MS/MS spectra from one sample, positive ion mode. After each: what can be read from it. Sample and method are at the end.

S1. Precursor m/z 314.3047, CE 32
(297.243,0.457), (279.232,0.934), (95.085,0.796) = C7H11+, (85.101,0.406) = C6H13+, (83.085,0.393) = C6H11+, (81.070,0.656) = C6H9+, (71.086,0.784) = C5H11+, (69.070,0.424) = C5H9+, (67.054,0.383) = C5H7+, (57.070,1.000) = C4H9+
Assignment: A weak lead: FA 18:1 methyl ester, C19H36O2, [M+NH4]+. The spectrum may be mixed. Retention time: 17 s.

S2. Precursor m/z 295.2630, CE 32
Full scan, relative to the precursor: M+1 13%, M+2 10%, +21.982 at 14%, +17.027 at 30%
(277.216,0.517), (263.237,1.000) = C18H31O+ (loss of CH4O), (245.226,0.831) = C18H29+ (loss of CH6O2), (109.101,0.516) = C8H13+ (loss of C11H22O2), (97.101,0.529) = C7H13+ (loss of C12H22O2), (95.085,0.709) = C7H11+, (83.085,0.591) = C6H11+, (81.070,0.634) = C6H9+, (69.070,0.655) = C5H9+, (67.054,0.490) = C5H7+
Assignment: A weak lead: FA 18:1;O methyl ester, C19H36O3, [M+H-H2O]+. Retention time: 20 s.

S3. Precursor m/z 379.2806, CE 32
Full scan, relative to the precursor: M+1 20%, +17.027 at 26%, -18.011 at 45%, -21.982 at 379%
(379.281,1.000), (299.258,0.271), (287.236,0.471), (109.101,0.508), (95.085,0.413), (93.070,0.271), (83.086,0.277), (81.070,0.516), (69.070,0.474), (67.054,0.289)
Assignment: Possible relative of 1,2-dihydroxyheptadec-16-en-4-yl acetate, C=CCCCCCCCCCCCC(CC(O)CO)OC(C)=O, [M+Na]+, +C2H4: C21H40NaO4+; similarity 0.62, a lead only. Ranked ion formulas (unconfirmed): C21H40NaO4+ (96% of fragment height). Small ions: 109.101 C8H13+, 95.085 C7H11+, 93.070 C7H9+, 83.086 C6H11+, 81.070 C6H9+, 69.070 C5H9+, 67.054 C5H7+. Retention time: 16 s.

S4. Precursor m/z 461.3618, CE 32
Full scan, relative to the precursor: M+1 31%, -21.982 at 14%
(461.360,0.054) = precursor, (213.837,0.052), (167.033,0.049) = C8H7O4+, (149.023,0.719) = C8H5O3+, (141.164,0.078) = C10H21+, (99.117,0.151) = C7H15+, (85.101,1.000) = C6H13+, (83.085,0.053) = C6H11+, (71.085,0.848) = C5H11+, (57.070,0.934) = C4H9+
Assignment: [M+H]+ of C29H48O4; a weak lead is CC(C)CCCCCCCCOC(=O)c1ccccc1C(=O)OCCCCCCCC(C)C or something close to it. Likely class: Benzene and substituted derivatives. Retention time: 22 s.
Candidates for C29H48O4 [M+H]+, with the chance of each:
  CC(C)CCCCCCCCOC(=O)c1ccccc1C(=O)OCCCCCCCC(C)C: 8%
  1-O-decyl 2-O-undecyl benzene-1,2-dicarboxylate, CCCCCCCCCCCOC(=O)c1ccccc1C(=O)OCCCCCCCCCC: 8%
  CC(C)CCCCCCCCCCOC(=O)c1ccccc1C(=O)OCCCCCC(C)C: 5%
  1-O-decyl 2-O-(9-methyldecyl) benzene-1,2-dicarboxylate, CCCCCCCCCCOC(=O)c1ccccc1C(=O)OCCCCCCCCC(C)C: 4%
  2-O-(8-methylnonyl) 1-O-undecyl benzene-1,2-dicarboxylate, CCCCCCCCCCCOC(=O)c1ccccc1C(=O)OCCCCCCCC(C)C: 3%
  not listed: 72%

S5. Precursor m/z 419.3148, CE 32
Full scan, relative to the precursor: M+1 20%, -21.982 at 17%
(401.341,0.222), (383.331,0.215), (365.319,0.111), (149.023,0.613) = C8H5O3+, (127.148,0.080) = C9H19+, (95.085,0.123) = C7H11+, (85.101,0.515) = C6H13+, (81.070,0.085) = C6H9+, (71.085,1.000) = C5H11+, (57.070,0.441) = C4H9+
Assignment: Likely Diisononyl phthalate, CC(C)CCCCCCOC(=O)c1ccccc1C(=O)OCCCCCCC(C)C or a close isomer (C26H42O4, [M+H]+). Likely class: Benzene and substituted derivatives. A better scan would help confirm this. Retention time: 15 s.
Candidates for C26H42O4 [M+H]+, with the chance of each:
  Diisononyl phthalate, CC(C)CCCCCCOC(=O)c1ccccc1C(=O)OCCCCCCC(C)C: 43%
  Bis(3,5,5-trimethylhexyl) phthalate, CC(CCOC(=O)c1ccccc1C(=O)OCCC(C)CC(C)(C)C)CC(C)(C)C: 15%
  Maxacalcitol, C=C1C(=CC=C2CCCC3(C)C2CCC3C(C)OCCC(C)(C)O)CC(O)CC1O: 7%
  Dinonyl phthalate, CCCCCCCCCOC(=O)c1ccccc1C(=O)OCCCCCCCCC: 4%
  not listed: 31%

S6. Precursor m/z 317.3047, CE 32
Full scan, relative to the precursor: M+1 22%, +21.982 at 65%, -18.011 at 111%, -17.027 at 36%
(257.247,1.000) = C16H33O2+ (loss of C3H8O), (109.101,0.109) = C8H13+, (105.069,0.111), (95.085,0.195) = C7H11+, (93.070,0.108) = C7H9+, (81.070,0.231) = C6H9+, (71.085,0.204) = C5H11+, (69.070,0.146) = C5H9+, (67.054,0.113) = C5H7+, (57.070,0.294) = C4H9+
Assignment: Best ion formula, uncertain: C19H41O3+. This spectrum alone may not be enough to confirm it. Retention time: 16 s.

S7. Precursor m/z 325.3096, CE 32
(283.263,0.931) = C18H35O2+ (loss of C3H6), (265.252,0.892) = C18H33O+ (loss of C3H8O), (123.080,0.640), (121.101,0.817), (95.085,0.970) = C7H11+, (83.085,0.777) = C6H11+, (81.070,0.915) = C6H9+, (71.085,0.828) = C5H11+, (69.070,1.000) = C5H9+, (57.070,0.831) = C4H9+
Assignment: Ion C21H41O2+, likely [M+H]+ of C21H40O2; structure open. Likely class: Fatty Acyls. The spectrum may be mixed. Retention time: 15 s.

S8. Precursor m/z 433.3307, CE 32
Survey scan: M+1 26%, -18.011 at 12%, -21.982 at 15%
(433.330,0.119) = precursor, (415.320,0.073) = C27H43O3+ (loss of H2O), (149.023,0.709) = C8H5O3+, (141.163,0.063) = C10H21+, (127.148,0.068) = C9H19+, (95.085,0.069) = C7H11+, (85.101,0.812) = C6H13+, (81.070,0.071) = C6H9+, (71.085,1.000) = C5H11+, (57.070,0.583) = C4H9+
Assignment: Ion C27H45O4+, likely [M+H]+ of C27H44O4; structure open. Likely class: Benzene and substituted derivatives. Retention time: 22 s.
Candidates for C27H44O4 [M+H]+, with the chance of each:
  CC(C)CCCCCCCOC(=O)c1ccccc1C(=O)OCCCCCCC(C)C: 14%
  2-O-decyl 1-O-nonyl benzene-1,2-dicarboxylate, CCCCCCCCCCOC(=O)c1ccccc1C(=O)OCCCCCCCCC: 9%
  not listed: 77%

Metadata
Source: Mus musculus
MS platform: Thermo Q Exactive HF hybrid Orbitrap
Medium: standard chow diet
Material: liver
Project: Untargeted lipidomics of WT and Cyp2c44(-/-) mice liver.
